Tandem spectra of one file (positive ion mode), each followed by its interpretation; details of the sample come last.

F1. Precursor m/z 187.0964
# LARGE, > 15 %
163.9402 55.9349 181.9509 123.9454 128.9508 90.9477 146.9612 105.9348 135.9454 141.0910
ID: Reads as inorganic or metal-containing ion. (p = 0.80). Retention 44 s.

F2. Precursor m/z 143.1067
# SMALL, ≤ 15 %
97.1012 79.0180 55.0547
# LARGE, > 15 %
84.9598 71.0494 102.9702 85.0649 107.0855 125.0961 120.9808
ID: The ion is C8H15O2+. Some main peaks are unassigned, so the spectrum may be mixed. Retention 44 s.

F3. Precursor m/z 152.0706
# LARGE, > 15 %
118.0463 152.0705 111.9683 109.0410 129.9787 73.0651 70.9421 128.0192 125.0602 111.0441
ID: The ion is C8H10NO2+. Some main peaks are unassigned, so the spectrum may be mixed. Retention 45 s.

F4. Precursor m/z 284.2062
# SMALL, ≤ 15 %
177.1123 151.0968 [C6H15O4+] 240.1524 195.1228 [C8H19O5+]
# LARGE, > 15 %
239.1489 [C10H23O6+] 89.0597 [C4H9O2+] 133.0859 [C6H13O3+]
ID: [M+NH4]+ of C12H26O6; best candidate, uncertain: 3,6,9,12,15-Pentaoxaheptadecan-1-ol, CCOCCOCCOCCOCCOCCO. (p = 0.55). Retention 46 s.
Candidates for C12H26O6 [M+NH4]+, with the chance of each: 3,6,9,12,15-Pentaoxaheptadecan-1-ol, CCOCCOCCOCCOCCOCCO 0.55; not listed 0.45

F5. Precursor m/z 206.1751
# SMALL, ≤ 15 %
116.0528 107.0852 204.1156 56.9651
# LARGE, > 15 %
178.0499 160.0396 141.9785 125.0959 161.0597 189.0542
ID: The ion is C10H24NO3+. This scan alone may not settle the call. Retention 46 s.

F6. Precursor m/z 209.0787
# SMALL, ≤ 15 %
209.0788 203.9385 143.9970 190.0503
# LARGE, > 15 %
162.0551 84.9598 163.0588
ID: The ion is C9H14NaO4+. This ion alone may not settle the call. Some main peaks are unassigned, so the spectrum may be mixed. Retention 46 s.

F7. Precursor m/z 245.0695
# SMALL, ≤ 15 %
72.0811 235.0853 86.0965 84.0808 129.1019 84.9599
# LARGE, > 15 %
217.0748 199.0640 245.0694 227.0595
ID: Reads as metal adduct ion. (p = 0.85). Retention 47 s.

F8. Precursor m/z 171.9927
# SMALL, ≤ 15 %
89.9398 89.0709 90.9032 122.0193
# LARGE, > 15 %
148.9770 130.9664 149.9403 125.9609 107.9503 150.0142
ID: Reads as inorganic or metal-containing ion. (p = 0.80). Retention 48 s.

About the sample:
Species: Homo sapiens
MS platform: Q Exactive
Method: C18 RP-UHPLC Q Exactive positive
Dilution factor: DF10
Dose: 20 mg feces
Material: feces
Dataset: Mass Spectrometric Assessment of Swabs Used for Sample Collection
Tags: Swab, metabolomics, GNPS, feces
Accession: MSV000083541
